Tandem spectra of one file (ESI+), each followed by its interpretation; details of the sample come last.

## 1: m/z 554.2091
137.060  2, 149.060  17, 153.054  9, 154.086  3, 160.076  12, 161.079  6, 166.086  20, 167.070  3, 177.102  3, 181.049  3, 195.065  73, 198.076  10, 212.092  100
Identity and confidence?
Ion formula probably C22H36NO15+. This scan alone may not settle the call. tR 1.9 min.
Annotated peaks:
212.092 C10H14NO4+
198.076 C9H12NO4+
195.065 C10H11O4+
166.086 C9H12NO2+
160.076 C10H10NO+
153.054 C8H9O3+
149.060 C9H9O2+

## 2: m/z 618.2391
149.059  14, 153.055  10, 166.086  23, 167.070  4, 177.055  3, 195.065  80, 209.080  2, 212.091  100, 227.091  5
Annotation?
Ion formula probably C27H40NO15+. tR 1.9 min.
Annotated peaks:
227.091 C11H15O5+
212.091 C10H14NO4+
195.065 C10H11O4+
166.086 C9H12NO2+
153.055 C8H9O3+
149.059 C9H9O2+

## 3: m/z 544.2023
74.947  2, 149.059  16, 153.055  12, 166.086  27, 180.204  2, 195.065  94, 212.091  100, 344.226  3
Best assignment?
Ion formula probably C24H34NO13+. tR 2.0 min.
Annotated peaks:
212.091 C10H14NO4+
195.065 C10H11O4+
166.086 C9H12NO2+
153.055 C8H9O3+
149.059 C9H9O2+

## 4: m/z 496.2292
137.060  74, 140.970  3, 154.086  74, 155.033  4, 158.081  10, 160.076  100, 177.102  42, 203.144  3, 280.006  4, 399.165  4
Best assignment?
By mass alone: 158.081 C7H12NO3+. Candidate ion formulas, none certain: C23H34N3O9+ (score 0.26, explains 92%). tR 2.0 min.

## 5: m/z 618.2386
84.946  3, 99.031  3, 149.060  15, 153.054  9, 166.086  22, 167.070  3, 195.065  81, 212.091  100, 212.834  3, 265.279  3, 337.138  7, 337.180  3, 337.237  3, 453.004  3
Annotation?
Ion formula probably C27H40NO15+. tR 2.3 min.
Annotated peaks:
212.091 C10H14NO4+
195.065 C10H11O4+
166.086 C9H12NO2+
153.054 C8H9O3+
149.060 C9H9O2+

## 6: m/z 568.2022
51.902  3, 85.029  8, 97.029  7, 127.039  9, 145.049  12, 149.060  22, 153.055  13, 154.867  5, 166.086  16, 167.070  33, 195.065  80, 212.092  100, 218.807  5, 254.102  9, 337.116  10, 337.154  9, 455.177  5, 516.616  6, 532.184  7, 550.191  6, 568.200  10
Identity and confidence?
Ion formula probably C26H34NO13+. tR 3.3 min.
Annotated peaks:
568.200 C26H34NO13+ (precursor)
550.191 C26H32NO12+ (H2O lost)
532.184 C26H30NO11+ (2 H2O lost)
254.102 C12H16NO5+
212.092 C10H14NO4+
195.065 C10H11O4+
167.070 C9H11O3+
166.086 C9H12NO2+
153.055 C8H9O3+
149.060 C9H9O2+
145.049 C6H9O4+
127.039 C6H7O3+
97.029 C5H5O2+
85.029 C4H5O2+

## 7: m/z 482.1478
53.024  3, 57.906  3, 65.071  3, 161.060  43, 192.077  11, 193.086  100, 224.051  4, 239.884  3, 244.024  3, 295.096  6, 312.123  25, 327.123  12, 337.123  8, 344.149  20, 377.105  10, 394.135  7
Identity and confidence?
Ion formula probably C22H28NO9S+. Another ion of the same compound would help confirm this. tR 3.5 min.
Annotated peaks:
377.105 C19H21O6S+
344.149 C19H22NO5+
327.123 C19H19O5+
312.123 C18H18NO4+
295.096 C18H15O4+
193.086 C11H13O3+
192.077 C11H12O3+•
161.060 C10H9O2+

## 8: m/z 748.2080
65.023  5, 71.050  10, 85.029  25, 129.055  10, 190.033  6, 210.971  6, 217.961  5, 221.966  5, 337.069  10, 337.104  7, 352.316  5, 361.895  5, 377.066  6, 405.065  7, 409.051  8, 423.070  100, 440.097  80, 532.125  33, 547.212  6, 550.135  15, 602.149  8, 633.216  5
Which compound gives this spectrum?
Ion formula probably C34H38NO18+. tR 4.0 min.
Annotated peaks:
633.216 C31H37O14+
602.149 C28H28NO14+
550.135 C28H24NO11+
532.125 C18H28O18+•
440.097 C22H18NO9+
423.070 C22H15O9+
405.065 C15H17O13+
377.066 C21H13O7+
129.055 C6H9O3+
85.029 C4H5O2+
71.050 C4H7O+
65.023 CH5O3+

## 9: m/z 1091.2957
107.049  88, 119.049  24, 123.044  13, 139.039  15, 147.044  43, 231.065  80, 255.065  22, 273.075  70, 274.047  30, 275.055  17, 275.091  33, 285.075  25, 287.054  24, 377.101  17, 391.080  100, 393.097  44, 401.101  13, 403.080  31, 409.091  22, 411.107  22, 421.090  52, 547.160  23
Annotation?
By mass alone: 139.039 C7H7O3+, 123.044 C7H7O2+, 107.049 C7H7O+. tR 4.2 min.

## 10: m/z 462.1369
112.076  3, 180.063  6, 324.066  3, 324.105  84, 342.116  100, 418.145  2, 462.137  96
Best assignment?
Ion C20H25NNaO10+, likely [M+Na]+ of C20H25NO10; structure open. Likely class: Carboxylic acids and derivatives. tR 4.6 min.
Annotated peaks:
462.137 C20H25NNaO10+ (precursor)
342.116 C13H21NNaO8+
324.105 C13H19NNaO7+
180.063 C7H11NNaO3+

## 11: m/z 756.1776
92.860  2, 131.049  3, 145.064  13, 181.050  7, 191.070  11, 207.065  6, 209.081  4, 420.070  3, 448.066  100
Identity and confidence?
Candidate ion formulas, none certain: C35H34NO18+ (score 0.84, explains 90%). If right, neutral C35H30O18, [M+NH4]+. If C35H34NO18+: assigned ions: 448.066 C23H14NO9+, 207.065 C11H11O4+, 191.070 C11H11O3+, 181.050 C9H9O4+, 145.064 C10H9O+. tR 4.7 min.

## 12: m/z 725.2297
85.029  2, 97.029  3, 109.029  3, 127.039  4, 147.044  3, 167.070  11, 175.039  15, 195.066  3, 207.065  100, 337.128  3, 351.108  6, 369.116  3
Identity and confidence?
Ion C33H41O18+, likely [M+H]+ of C33H40O18; structure open. Likely class: Cinnamic acids and derivatives. tR 5.2 min.
Structure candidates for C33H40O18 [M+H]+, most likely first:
0.07 COc1cc(C=CC(=O)OC2C(O)C(CO)OC2(COC(=O)C=Cc2cc(OC)c(O)c(OC)c2)OC2OC(CO)C(O)C(O)C2O)ccc1O
0.05 Arillanin A, COc1cc(C=CC(=O)OC2C(O)C(CO)OC2(CO)OC2OC(COC(=O)C=Cc3cc(OC)c(O)c(OC)c3)C(O)C(O)C2O)ccc1O
0.04 2-Feruloyl-1-sinapoylgentiobiose, COc1cc(C=CC(=O)OC2C(OC(=O)C=Cc3cc(OC)c(O)c(OC)c3)OC(COC3OC(CO)C(O)C(O)C3O)C(O)C2O)ccc1O
0.84 other
Annotated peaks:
351.108 C17H19O8+
207.065 C11H11O4+
175.039 C10H7O3+
167.070 C9H11O3+

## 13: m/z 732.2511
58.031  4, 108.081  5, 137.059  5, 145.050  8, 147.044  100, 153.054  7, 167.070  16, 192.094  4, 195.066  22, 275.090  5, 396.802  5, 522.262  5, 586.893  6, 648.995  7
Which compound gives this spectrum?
Ion formula probably C35H42NO16+. tR 5.3 min.
Annotated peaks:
275.090 C15H15O5+
195.066 C10H11O4+
167.070 C9H11O3+
153.054 C8H9O3+
147.044 C9H7O2+
145.050 C6H9O4+
137.059 C8H9O2+

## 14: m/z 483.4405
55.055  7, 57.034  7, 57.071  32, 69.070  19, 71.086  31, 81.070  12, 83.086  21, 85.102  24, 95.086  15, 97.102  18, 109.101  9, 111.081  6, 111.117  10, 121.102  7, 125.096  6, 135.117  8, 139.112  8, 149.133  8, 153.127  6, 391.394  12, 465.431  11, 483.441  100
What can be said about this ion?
A weak lead: MG 27:1, C30H58O4, [M+H]+. tR 8.0 min.
Annotated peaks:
483.441 C30H59O4+ (precursor)
465.431 C30H57O3+ (H2O lost)
391.394 C27H51O+ (C3H8O3 lost)
153.127 C10H17O+
149.133 C11H17+
139.112 C9H15O+
135.117 C10H15+
125.096 C8H13O+
121.102 C9H13+
111.117 C8H15+
111.081 C7H11O+
109.101 C8H13+
97.102 C7H13+
95.086 C7H11+
85.102 C6H13+
83.086 C6H11+
81.070 C6H9+
71.086 C5H11+
69.070 C5H9+
57.071 C4H9+
57.034 C3H5O+
55.055 C4H7+

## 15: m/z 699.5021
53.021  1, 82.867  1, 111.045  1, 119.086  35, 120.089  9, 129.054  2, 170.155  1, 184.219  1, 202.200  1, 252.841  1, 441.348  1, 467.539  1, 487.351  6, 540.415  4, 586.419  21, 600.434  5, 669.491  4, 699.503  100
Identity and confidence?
Losses from the precursor: CH2O to 669.491. By mass alone: 119.086 C9H11+. tR 8.3 min.

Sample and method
Species: Goeppertia zebrina
Mass spectrometer: Orbitrap Fusion
Run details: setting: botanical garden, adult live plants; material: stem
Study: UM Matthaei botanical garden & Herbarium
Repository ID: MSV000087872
